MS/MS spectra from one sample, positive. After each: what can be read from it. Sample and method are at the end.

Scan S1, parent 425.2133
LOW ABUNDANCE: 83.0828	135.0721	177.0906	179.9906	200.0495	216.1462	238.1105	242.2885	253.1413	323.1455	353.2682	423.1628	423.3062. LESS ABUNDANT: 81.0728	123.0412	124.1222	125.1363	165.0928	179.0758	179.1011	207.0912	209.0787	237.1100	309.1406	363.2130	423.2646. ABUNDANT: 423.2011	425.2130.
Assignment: Best ion formula, uncertain: C20H34NaO8+. This scan alone may not settle the call. Observed at 13.1 min.

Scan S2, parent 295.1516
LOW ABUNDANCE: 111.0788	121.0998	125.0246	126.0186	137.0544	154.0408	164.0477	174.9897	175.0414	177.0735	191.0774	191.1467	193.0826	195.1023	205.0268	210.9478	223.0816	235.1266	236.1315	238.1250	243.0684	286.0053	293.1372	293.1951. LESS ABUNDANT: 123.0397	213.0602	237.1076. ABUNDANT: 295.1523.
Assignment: Small ions: 121.0998 C9H13+. Observed at 13.0 min.

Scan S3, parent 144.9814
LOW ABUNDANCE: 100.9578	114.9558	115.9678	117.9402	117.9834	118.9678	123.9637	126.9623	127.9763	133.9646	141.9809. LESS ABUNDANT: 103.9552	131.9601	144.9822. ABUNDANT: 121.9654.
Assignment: Likely inorganic or metal-containing ion. Estimated probability 0.80. Observed at 13.1 min.

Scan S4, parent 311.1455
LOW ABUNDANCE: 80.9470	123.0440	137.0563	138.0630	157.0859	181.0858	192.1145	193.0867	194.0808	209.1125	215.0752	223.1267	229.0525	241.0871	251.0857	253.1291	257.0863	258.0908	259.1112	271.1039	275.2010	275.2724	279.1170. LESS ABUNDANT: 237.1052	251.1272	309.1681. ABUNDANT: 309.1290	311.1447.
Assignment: Best ion formula, uncertain: C14H24NaO6+. This scan alone may not settle the call. Observed at 13.4 min.

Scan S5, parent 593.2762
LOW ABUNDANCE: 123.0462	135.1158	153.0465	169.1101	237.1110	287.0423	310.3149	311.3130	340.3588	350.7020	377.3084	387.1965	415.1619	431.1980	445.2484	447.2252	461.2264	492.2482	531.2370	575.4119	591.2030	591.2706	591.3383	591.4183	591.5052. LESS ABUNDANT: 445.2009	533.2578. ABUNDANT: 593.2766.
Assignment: Best ion formula, uncertain: C35H37N4O5+. This scan alone may not settle the call. Observed at 13.3 min.

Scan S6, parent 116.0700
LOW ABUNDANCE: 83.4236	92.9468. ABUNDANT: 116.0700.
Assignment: Best ion formula, uncertain: C5H10NO2+. This scan alone may not settle the call. Observed at 13.1 min.

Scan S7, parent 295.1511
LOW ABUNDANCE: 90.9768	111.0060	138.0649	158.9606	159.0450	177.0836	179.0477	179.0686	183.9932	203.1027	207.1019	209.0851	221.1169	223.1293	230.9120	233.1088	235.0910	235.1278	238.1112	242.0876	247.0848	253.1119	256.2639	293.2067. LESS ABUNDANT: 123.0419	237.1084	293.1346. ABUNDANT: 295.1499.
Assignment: Best ion formula, uncertain: C14H24NaO5+. This scan alone may not settle the call. Observed at 13.6 min.

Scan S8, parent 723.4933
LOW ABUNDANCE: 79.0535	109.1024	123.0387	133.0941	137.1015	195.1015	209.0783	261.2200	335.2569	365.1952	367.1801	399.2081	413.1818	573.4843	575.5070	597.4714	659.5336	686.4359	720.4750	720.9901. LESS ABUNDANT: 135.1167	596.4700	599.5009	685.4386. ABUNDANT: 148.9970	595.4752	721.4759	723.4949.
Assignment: Best ion formula, uncertain: C39H73NaO8P+. This scan alone may not settle the call. Observed at 13.4 min.

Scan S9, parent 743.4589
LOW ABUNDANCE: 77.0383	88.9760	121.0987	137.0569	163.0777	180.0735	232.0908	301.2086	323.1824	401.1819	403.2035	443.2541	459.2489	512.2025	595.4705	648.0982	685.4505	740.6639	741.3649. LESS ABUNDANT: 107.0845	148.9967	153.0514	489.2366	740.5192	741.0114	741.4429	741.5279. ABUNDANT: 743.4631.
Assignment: Likely formula C41H69O8P ([M+Na]+, ion C41H69NaO8P+). Another ion of the same compound would help confirm this. Estimated probability 0.70. Observed at 13.5 min.
Peak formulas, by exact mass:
  743.4631: precursor
  685.4505: C39H67NaO6P+ (C2H2O2 lost)
  459.2489: C23H40O7P+
  443.2541: C23H40O6P+
  401.1819: C21H31NaO4P+
  153.0514: C6H10NaO3+
  148.9967: C2H7NaO4P+
  137.0569: C6H10NaO2+
  107.0845: C8H11+
  77.0383: C6H5+

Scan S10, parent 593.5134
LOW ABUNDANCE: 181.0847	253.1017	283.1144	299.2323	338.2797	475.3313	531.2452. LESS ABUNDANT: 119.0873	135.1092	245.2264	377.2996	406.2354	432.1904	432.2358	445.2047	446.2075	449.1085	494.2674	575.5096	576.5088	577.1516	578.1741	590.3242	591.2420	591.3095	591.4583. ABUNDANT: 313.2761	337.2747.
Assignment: The ion is C37H69O5+. Observed at 13.3 min.

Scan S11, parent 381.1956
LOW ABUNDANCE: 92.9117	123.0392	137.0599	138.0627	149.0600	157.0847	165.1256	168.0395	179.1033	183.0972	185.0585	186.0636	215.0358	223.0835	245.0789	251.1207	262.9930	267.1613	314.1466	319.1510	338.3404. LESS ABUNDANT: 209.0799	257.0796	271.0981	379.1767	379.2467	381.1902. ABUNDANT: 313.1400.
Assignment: Small ions: 137.0599 C8H9O2+. Observed at 13.4 min.

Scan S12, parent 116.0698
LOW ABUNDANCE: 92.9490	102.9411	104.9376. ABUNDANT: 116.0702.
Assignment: Best ion formula, uncertain: C5H10NO2+. This scan alone may not settle the call. Observed at 13.3 min.

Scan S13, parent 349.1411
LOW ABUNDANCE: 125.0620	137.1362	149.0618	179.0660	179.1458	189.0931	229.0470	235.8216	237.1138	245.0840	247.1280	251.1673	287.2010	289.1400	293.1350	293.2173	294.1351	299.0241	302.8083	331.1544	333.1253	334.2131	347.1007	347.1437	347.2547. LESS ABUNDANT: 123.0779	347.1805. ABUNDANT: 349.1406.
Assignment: Best ion formula, uncertain: C20H22NaO4+. This scan alone may not settle the call. Observed at 13.2 min.

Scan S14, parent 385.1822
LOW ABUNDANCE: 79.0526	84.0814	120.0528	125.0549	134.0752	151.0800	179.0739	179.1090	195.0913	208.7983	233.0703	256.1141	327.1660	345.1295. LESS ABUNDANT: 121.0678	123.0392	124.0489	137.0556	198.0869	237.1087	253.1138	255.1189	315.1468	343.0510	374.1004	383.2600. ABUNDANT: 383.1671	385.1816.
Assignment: Small ions: 84.0814 C5H10N+. Observed at 13.5 min.

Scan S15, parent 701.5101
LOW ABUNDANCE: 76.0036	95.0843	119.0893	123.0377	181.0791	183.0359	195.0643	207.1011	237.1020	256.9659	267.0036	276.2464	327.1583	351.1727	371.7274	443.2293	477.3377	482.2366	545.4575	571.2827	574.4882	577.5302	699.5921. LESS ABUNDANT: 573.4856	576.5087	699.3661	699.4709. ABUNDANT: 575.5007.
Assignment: Likely 1-palmitoyl-2-linoleoyl-glycero-3-phosphoethanol, CCCCCC=CCC=CCCCCCCCC(=O)OC(COC(=O)CCCCCCCCCCCCCCC)COP(=O)(O)OCC or a close isomer (C39H73O8P, [M+H]+). Likely class: Glycerophospholipids. Estimated probability 0.75. Observed at 13.5 min.
Peak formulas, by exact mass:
  576.5087: C37H68O4+•
  575.5007: C37H67O4+
  573.4856: C37H65O4+
  327.1583: C20H23O4+
  207.1011: C12H15O3+
  195.0643: C10H11O4+
  95.0843: C7H11+
Ranked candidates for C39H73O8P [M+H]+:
  1-palmitoyl-2-linoleoyl-glycero-3-phosphoethanol, CCCCCC=CCC=CCCCCCCCC(=O)OC(COC(=O)CCCCCCCCCCCCCCC)COP(=O)(O)OCC, p=0.18
  CCCCC=CCCCCCCCC(=O)OCC(COP(=O)(O)OCC)OC(=O)CCCCCCCCCC=CCCCCCCCC, p=0.05
  CCCC=CCCCCCCCC(=O)OCC(COP(=O)(O)OCC)OC(=O)CCCCCCCCCC=CCCCCCCCCC, p=0.05
  CCCCCC=CCCCCCCCC(=O)OCC(COP(=O)(O)OCC)OC(=O)CCCCCCCC=CCCCCCCCCC, p=0.05
  CCCCCCCC=CCCCCCCCC(=O)OCC(COP(=O)(O)OCC)OC(=O)CCCCCCCC=CCCCCCCC, p=0.04
  something else, p=0.63

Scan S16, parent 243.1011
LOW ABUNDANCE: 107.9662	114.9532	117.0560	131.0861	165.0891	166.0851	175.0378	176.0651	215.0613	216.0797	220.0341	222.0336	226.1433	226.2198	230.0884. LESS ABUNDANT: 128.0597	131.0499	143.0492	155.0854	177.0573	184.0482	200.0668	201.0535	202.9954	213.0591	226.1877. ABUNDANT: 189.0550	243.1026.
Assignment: Losses from the precursor: C3H6 to 201.0535, C5H8 to 175.0378. Small ions: 155.0854 C12H11+. Observed at 13.1 min.

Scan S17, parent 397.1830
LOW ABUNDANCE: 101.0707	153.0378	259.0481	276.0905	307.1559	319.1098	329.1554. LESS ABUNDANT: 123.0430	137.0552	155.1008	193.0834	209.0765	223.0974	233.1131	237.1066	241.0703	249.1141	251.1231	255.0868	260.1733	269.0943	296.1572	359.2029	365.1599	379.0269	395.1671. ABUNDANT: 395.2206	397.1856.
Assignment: Losses from the precursor: C6H10O4 to 251.1231. Small ions: 101.0707 C4H9N2O+. Observed at 13.5 min.

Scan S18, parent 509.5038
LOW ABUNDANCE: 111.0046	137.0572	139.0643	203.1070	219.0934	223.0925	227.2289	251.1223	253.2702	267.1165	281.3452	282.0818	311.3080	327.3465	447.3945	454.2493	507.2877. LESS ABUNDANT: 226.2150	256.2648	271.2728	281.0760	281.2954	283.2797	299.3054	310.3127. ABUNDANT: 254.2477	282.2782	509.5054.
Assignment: Tentative formulas, best first: C32H65N2O2+ (51% of fragment height). Observed at 13.2 min.

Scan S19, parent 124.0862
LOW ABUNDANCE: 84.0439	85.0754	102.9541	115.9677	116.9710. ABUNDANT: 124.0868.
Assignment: Best ion formula, uncertain: C6H10N3+. Observed at 13.3 min.

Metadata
Organism: Citrus sinensis
Mass spectrometer: maXis 4G
Preparation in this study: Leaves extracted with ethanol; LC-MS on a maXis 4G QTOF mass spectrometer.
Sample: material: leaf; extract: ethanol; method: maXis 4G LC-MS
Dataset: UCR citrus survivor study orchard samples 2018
